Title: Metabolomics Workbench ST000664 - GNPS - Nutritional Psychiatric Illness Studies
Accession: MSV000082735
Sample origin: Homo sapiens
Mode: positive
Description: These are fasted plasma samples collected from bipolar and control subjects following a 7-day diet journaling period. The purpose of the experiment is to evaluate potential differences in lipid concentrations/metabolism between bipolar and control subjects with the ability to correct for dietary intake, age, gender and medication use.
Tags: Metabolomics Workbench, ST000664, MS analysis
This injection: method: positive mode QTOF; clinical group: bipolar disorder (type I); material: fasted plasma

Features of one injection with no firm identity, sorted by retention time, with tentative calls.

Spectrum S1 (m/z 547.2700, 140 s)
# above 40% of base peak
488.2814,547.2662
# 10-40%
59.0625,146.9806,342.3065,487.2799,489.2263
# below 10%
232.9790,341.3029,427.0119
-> Ion formula probably C25H45N2O7P2+. This ion alone may not settle the call.

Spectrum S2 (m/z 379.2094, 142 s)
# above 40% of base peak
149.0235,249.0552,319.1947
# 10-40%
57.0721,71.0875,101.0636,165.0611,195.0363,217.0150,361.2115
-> Composition C21H31O6+; not identified further. A better scan would help confirm this.

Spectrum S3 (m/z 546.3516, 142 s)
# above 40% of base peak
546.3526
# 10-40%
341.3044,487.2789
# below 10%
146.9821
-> Likely the lipid LPC 18:0 (C26H54NO7P, [M+Na]+).
Peaks: 146.9821 C2H5NaO4P+; 341.3044 C21H41O3+; 487.2789 C23H45NaO7P+ (C3H9N lost); 546.3526 precursor

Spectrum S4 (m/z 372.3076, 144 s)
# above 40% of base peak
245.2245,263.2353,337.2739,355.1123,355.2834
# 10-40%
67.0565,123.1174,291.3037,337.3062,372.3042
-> Ion formula probably C21H42NO4+. A better scan would help confirm this.

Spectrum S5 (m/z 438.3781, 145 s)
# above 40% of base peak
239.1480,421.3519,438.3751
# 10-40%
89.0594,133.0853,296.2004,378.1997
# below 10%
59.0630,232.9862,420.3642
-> Precursor loses NH3 to 421.3519. By mass alone: 89.0594 C4H9O2+. Commonly read as 89.0594 (polyethylene glycol unit), though other structures fit.

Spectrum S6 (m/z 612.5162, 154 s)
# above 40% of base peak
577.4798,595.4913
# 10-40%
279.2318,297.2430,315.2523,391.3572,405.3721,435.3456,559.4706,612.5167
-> Likely formula C36H66O6 ([M+NH4]+, ion C36H70NO6+).
Peaks: 279.2318 C18H31O2+; 297.2430 C18H33O3+; 315.2523 C18H35O4+; 391.3572 C26H47O2+; 405.3721 C27H49O2+; 559.4706 C36H63O4+ (2 H2O + NH3 lost); 577.4798 C36H65O5+ (H2O + NH3 lost); 595.4913 C36H67O6+ (NH3 lost); 612.5167 precursor

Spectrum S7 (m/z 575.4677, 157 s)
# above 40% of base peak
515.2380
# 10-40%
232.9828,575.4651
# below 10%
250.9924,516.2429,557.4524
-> Ion formula probably C36H63O5+. A better scan would help confirm this. Some main peaks are unassigned, so the spectrum may be mixed.

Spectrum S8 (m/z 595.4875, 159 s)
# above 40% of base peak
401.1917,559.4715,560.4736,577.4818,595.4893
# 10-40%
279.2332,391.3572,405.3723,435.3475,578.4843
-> Likely formula C36H66O6 ([M+H]+, ion C36H67O6+).
Peaks: 279.2332 C18H31O2+; 391.3572 C26H47O2+; 405.3723 C27H49O2+; 435.3475 C27H47O4+; 559.4715 C36H63O4+ (2 H2O lost); 577.4818 C36H65O5+ (H2O lost); 595.4893 precursor

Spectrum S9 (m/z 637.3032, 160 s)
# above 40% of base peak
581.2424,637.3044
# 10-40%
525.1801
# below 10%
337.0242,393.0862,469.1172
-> Ion formula probably C33H51O8P2+. This ion alone may not settle the call.
Peaks: 393.0862 C15H23O8P2+; 469.1172 C21H27O8P2+; 525.1801 C25H35O8P2+; 581.2424 C29H43O8P2+ (C4H8 lost); 637.3044 precursor

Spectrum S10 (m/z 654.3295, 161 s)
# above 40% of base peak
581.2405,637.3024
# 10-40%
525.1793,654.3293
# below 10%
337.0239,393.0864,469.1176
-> Tentatively CC(C)(C)c1ccc(OP2(=O)OCC3(CO2)COP(=O)(Oc2ccc(C(C)(C)C)cc2C(C)(C)C)OC3)c(C(C)(C)C)c1 (C33H50O8P2, [M+NH4]+).
Structure candidates for C33H50O8P2 [M+NH4]+, most likely first: 0.63 CC(C)(C)c1ccc(OP2(=O)OCC3(CO2)COP(=O)(Oc2ccc(C(C)(C)C)cc2C(C)(C)C)OC3)c(C(C)(C)C)c1; 0.37 none of these
Peaks: 337.0239 C11H15O8P2+; 393.0864 C15H23O8P2+; 525.1793 C25H35O8P2+; 581.2405 C29H43O8P2+ (C4H11N lost); 637.3024 C33H51O8P2+ (NH3 lost); 654.3293 precursor

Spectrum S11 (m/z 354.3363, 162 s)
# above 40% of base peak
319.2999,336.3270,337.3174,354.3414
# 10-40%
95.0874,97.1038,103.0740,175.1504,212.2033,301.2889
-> Precursor loses H2O to 336.3270, H2O + NH3 to 319.2999.

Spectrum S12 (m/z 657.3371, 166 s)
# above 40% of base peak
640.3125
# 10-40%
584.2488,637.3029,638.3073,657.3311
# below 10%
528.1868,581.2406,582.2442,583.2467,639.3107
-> Precursor loses NH3 to 640.3125. Formula candidates: C39H44F3N4O2+ (score 0.12, explains 62%).

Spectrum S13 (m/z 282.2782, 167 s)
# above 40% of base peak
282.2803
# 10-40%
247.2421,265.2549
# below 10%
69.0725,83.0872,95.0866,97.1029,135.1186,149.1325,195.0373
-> Composition C18H36NO+; not identified further. A better scan would help confirm this.

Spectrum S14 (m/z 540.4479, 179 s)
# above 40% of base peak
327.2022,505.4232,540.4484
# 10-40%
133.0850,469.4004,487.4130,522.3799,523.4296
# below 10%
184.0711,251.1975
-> Ion formula probably C28H62NO8+. A better scan would help confirm this.

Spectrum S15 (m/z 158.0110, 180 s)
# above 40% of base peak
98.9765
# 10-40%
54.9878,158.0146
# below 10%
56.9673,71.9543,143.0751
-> Likely inorganic or metal-containing ion.

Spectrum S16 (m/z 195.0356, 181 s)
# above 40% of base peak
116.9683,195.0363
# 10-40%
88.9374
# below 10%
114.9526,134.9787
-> Likely inorganic or metal-containing ion.

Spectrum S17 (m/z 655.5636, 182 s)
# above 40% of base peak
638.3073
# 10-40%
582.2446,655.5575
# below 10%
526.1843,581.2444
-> Ion formula probably C38H75N2O6+. This ion alone may not settle the call. Some main peaks are unassigned, so the spectrum may be mixed.

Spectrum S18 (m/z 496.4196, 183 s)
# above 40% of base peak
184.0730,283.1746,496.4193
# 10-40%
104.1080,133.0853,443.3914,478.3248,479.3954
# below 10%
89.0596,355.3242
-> Precursor loses NH3 to 479.3954. By mass alone: 104.1080 C5H14NO+, 89.0596 C4H9O2+. Commonly read as 104.1080 (choline), though other structures fit.

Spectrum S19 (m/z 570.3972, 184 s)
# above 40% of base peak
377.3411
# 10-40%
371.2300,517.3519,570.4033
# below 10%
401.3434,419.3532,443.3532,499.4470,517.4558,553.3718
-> [M+NH4]+ of C31H52O8; a weak lead is CCCCCCCCCCCCCCCCCCCc1cc(O)cc(OC2OC(C(=O)O)C(O)C(O)C2O)c1 or something close to it.
Structure candidates for C31H52O8 [M+NH4]+, most likely first: 0.68 CCCCCCCCCCCCCCCCCCCc1cc(O)cc(OC2OC(C(=O)O)C(O)C(O)C2O)c1; 0.32 none of these
Peaks: 371.2300 C19H33NO6+•; 377.3411 C25H45O2+; 401.3434 C27H45O2+; 419.3532 C27H47O3+; 443.3532 C29H47O3+; 517.3519 C31H49O6+ (2 H2O + NH3 lost); 553.3718 C31H53O8+ (NH3 lost); 570.4033 precursor

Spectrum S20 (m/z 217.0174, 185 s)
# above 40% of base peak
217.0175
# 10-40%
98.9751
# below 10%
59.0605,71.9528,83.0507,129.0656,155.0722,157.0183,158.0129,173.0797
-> Reads as iron adduct ion (FeC10H11NO+).

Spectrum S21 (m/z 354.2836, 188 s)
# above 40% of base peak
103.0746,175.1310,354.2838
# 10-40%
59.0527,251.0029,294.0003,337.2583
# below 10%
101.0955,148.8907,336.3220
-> Ion formula probably C17H40NO6+. A better scan would help confirm this.

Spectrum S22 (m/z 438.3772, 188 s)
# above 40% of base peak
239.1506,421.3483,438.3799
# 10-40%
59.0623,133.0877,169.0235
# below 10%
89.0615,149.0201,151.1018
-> Likely formula C23H48O6 ([M+NH4]+, ion C23H52NO6+). Likely class: Organooxygen compounds. A better scan would help confirm this.
Structure candidates for C23H48O6 [M+NH4]+, most likely first: 0.34 2-[2-[2-[2-(2-tridecoxyethoxy)ethoxy]ethoxy]ethoxy]ethanol, CCCCCCCCCCCCCOCCOCCOCCOCCOCCO; 0.66 none of these
Peaks: 239.1506 C10H23O6+; 438.3799 precursor

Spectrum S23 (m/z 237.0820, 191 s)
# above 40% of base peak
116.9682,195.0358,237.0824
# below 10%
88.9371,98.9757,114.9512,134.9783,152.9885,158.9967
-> Reads as calcium adduct ion (CaC8H21O3S+).

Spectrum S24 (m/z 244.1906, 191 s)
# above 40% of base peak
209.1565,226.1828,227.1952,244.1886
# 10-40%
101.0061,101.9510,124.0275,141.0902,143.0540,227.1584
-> No confident match or formula.

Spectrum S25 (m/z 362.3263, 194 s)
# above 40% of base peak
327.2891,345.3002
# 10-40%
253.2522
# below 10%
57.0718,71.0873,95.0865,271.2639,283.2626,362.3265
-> Likely the lipid MG 17:0 (C20H40O4, [M+NH4]+).
Peaks: 95.0865 C7H11+; 253.2522 C17H33O+; 271.2639 C17H35O2+ (C3H9NO2 lost); 283.2626 C18H35O2+ (C2H9NO2 lost); 327.2891 C20H39O3+ (H2O + NH3 lost); 345.3002 C20H41O4+ (NH3 lost); 362.3265 precursor

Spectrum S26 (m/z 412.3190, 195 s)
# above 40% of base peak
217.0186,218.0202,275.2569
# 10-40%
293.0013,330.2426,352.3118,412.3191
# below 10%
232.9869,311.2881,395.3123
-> Unknown.

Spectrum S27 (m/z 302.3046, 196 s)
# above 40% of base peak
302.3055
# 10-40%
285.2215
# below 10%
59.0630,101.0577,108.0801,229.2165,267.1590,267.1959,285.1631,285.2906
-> Ion formula probably C18H40NO2+.

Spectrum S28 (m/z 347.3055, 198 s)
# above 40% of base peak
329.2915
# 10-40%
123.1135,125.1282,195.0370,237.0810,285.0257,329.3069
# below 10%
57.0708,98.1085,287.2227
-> Ion formula probably C20H44O2P+. A better scan would help confirm this.

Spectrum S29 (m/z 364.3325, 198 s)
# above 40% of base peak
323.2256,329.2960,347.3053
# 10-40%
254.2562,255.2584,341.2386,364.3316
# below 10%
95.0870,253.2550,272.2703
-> Ion formula probably C20H47NO2P+. This ion alone may not settle the call.

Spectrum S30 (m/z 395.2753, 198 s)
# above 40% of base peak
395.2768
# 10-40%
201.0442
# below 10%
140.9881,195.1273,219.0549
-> Composition C21H40NaO5+; not identified further. This ion alone may not settle the call.

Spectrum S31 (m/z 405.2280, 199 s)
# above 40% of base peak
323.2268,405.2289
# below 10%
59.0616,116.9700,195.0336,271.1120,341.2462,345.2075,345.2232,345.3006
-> Precursor loses C2H4O2 to 345.2075. By mass alone: 59.0616 C2H7N2+.

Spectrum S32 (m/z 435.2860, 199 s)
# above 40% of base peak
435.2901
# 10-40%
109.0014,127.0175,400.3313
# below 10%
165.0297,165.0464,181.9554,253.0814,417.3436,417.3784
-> Ion formula probably C22H44O6P+. This ion alone may not settle the call.

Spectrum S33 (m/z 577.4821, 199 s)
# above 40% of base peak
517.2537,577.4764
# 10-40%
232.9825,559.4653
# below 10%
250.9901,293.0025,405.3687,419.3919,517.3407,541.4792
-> Ion formula probably C36H65O5+. A better scan would help confirm this. Some main peaks are unassigned, so the spectrum may be mixed.

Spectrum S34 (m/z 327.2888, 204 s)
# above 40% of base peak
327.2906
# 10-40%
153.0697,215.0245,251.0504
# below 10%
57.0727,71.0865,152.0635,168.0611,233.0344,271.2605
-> Ion formula probably C20H39O3+. This ion alone may not settle the call.
